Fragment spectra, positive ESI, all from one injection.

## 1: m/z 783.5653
281.3291(7)  387.2617(6)[C16H40N2O6P+]  451.1478(8)  456.3900(6)  471.1779(9)  503.8853(11)  504.5522(9)[C35H70N+]  522.3312(9)  554.8832(10)  569.0024(6)  604.2764(19)  622.4460(100)[C32H65NO8P+]  765.9228(14)  767.2762(8)
Tentatively the lipid PE 38:5 (C43H76NO8P, [M+NH4]+). (p = 0.57). Retention time: 84.9 min. Collision energy 35.

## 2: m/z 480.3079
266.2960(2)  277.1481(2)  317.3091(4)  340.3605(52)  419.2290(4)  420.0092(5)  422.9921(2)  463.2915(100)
The ion is C23H47NO7P+. A better scan would help confirm this. Much of the strong signal is not assigned to this ion. Retention time: 85.8 min. Collision energy 35.

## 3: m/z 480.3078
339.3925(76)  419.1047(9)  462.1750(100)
The ion is C23H47NO7P+. A better scan would help confirm this. Much of the strong signal is not assigned to this ion. Retention time: 85.8 min. Collision energy 35.

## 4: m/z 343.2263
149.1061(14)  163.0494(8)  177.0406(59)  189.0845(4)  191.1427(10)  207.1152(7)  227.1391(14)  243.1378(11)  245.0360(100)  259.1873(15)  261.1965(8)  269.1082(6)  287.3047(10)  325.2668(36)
The ion is C22H31O3+. A better scan would help confirm this. Much of the strong signal is not assigned to this ion. Retention time: 84.8 min. Collision energy 35.

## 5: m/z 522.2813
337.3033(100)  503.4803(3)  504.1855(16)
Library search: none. Formula candidates: C24H45NO9P+ (61% of fragment height). Retention time: 85.7 min. Collision energy 35.

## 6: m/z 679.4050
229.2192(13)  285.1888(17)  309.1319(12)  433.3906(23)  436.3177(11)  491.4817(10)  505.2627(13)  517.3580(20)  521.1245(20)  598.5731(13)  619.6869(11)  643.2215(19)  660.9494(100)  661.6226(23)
Ion formula probably C37H59O11+. Much of the strong signal is not assigned to this ion. Retention time: 84.8 min. Collision energy 35.

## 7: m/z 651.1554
271.0461(86)[C11H11O8+]  272.1751(91)  313.2239(3)  314.1967(3)  370.8655(3)  404.1418(4)  434.1149(8)  519.2778(30)  520.1053(100)[C20H24O16+•]  565.2139(3)  566.0558(7)  591.2819(4)  633.5013(18)  634.2250(6)
The ion is C29H31O17+. A better scan would help confirm this. (p = 0.98). Retention time: 85.1 min. Collision energy 35.

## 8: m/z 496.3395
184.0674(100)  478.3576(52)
The ion is C24H51NO7P+. A better scan would help confirm this. Much of the strong signal is not assigned to this ion. Retention time: 84.9 min. Collision energy 35.

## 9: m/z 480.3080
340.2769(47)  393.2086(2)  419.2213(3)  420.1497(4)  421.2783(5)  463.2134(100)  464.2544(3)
The ion is C23H47NO7P+. A better scan would help confirm this. Much of the strong signal is not assigned to this ion. Retention time: 85.9 min. Collision energy 35.

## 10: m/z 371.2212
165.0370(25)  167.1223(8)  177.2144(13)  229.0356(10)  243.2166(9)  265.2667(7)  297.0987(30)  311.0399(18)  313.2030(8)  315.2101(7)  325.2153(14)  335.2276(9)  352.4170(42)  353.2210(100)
Ion formula probably C23H31O4+. This spectrum alone may not be enough to confirm it. Much of the strong signal is not assigned to this ion. Retention time: 84.6 min. Collision energy 35.

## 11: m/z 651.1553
271.0652(100)[C8H15O10+]  403.2319(2)  433.1154(6)  475.0444(3)  501.0048(3)  519.0505(62)  565.1401(5)  633.4786(2)
The ion is C29H31O17+. A better scan would help confirm this. (p = 0.98). Retention time: 84.7 min. Collision energy 35.

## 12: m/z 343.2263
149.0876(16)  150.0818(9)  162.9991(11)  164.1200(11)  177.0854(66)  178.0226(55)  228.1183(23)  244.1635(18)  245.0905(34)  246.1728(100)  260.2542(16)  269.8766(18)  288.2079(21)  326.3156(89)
The ion is C22H31O3+. A better scan would help confirm this. Much of the strong signal is not assigned to this ion. Retention time: 84.8 min. Collision energy 35.

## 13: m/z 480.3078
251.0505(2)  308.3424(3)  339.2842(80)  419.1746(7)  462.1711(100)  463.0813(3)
Ion formula probably C23H47NO7P+. Much of the strong signal is not assigned to this ion. Retention time: 85.3 min. Collision energy 35.

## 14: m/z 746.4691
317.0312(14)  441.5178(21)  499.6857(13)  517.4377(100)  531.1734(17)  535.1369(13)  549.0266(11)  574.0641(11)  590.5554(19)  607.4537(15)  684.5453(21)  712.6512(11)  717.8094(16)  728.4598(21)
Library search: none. No confident formula. Neutral losses: H2O to 728.4598. Retention time: 85.6 min. Collision energy 35.

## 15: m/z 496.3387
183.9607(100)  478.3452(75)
Ion formula probably C24H51NO7P+. A better scan would help confirm this. Much of the strong signal is not assigned to this ion. Retention time: 84.8 min. Collision energy 35.

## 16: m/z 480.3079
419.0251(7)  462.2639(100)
The ion is C23H47NO7P+. A better scan would help confirm this. Much of the strong signal is not assigned to this ion. Retention time: 85.8 min. Collision energy 35.

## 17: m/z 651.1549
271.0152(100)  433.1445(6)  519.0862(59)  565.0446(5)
The ion is C29H31O17+. A better scan would help confirm this. Retention time: 85.1 min. Collision energy 35.

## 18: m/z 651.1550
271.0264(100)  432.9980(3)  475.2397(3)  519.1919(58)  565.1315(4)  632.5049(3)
The ion is C29H31O17+. A better scan would help confirm this. Retention time: 85.1 min. Collision energy 35.

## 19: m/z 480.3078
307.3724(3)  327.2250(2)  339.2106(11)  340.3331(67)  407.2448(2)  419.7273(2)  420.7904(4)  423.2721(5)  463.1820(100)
The ion is C23H47NO7P+. A better scan would help confirm this. Much of the strong signal is not assigned to this ion. Retention time: 85.9 min. Collision energy 35.

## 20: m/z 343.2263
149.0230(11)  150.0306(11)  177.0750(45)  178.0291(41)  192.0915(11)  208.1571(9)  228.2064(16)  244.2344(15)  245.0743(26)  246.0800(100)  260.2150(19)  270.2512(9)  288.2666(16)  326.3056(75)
The ion is C22H31O3+. A better scan would help confirm this. Much of the strong signal is not assigned to this ion. Retention time: 84.8 min. Collision energy 35.

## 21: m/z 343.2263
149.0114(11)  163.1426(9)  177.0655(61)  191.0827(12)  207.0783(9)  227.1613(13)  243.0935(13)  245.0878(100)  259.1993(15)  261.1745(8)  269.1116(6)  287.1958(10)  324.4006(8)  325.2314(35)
Ion formula probably C22H31O3+. A better scan would help confirm this. Much of the strong signal is not assigned to this ion. Retention time: 84.7 min. Collision energy 35.

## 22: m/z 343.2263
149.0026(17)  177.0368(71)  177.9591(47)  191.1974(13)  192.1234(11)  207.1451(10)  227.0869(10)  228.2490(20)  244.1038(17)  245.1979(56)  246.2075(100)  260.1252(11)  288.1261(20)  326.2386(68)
Ion formula probably C22H31O3+. A better scan would help confirm this. Much of the strong signal is not assigned to this ion. Retention time: 84.7 min. Collision energy 35.

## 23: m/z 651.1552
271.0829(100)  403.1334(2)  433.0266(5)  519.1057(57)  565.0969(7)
The ion is C29H31O17+. A better scan would help confirm this. Retention time: 84.7 min. Collision energy 35.

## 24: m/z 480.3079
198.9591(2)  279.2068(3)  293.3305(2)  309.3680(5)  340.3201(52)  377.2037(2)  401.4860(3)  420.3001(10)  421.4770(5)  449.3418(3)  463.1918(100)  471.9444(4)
Ion formula probably C23H47NO7P+. Much of the strong signal is not assigned to this ion. Retention time: 85.4 min. Collision energy 35.

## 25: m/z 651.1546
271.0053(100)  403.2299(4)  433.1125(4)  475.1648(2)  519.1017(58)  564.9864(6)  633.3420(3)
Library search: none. Formula candidates: C21H37N2O17P2+ (86% of fragment height). Retention time: 85.5 min. Collision energy 35.

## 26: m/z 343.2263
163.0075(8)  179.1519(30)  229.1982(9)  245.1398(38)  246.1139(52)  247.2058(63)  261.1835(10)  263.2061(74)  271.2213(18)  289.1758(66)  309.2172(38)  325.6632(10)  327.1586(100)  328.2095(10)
Ion formula probably C22H31O3+. Much of the strong signal is not assigned to this ion. Retention time: 84.7 min. Collision energy 35.

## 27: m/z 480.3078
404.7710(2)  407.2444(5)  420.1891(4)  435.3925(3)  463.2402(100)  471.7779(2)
Ion formula probably C23H47NO7P+. A better scan would help confirm this. Much of the strong signal is not assigned to this ion. Retention time: 85.5 min. Collision energy 35.

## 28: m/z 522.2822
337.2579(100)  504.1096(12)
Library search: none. Formula candidates: C24H45NO9P+ (54% of fragment height). Retention time: 85.8 min. Collision energy 35.

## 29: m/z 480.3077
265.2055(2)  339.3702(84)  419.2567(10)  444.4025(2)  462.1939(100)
Ion formula probably C23H47NO7P+. A better scan would help confirm this. Much of the strong signal is not assigned to this ion. Retention time: 85.4 min. Collision energy 35.

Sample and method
Listed for the study as a whole: Petroselinum crispum, blank sample
Acquired on: LTQ-FT (Thermo Fisher Scientific)
Sample metadata: organism: Petroselinum crispum; treatment: greenhouse grown, 34S labeled; tissue: shoot; cultivar: Paramount
Dataset: LC-MS analysis of parsley
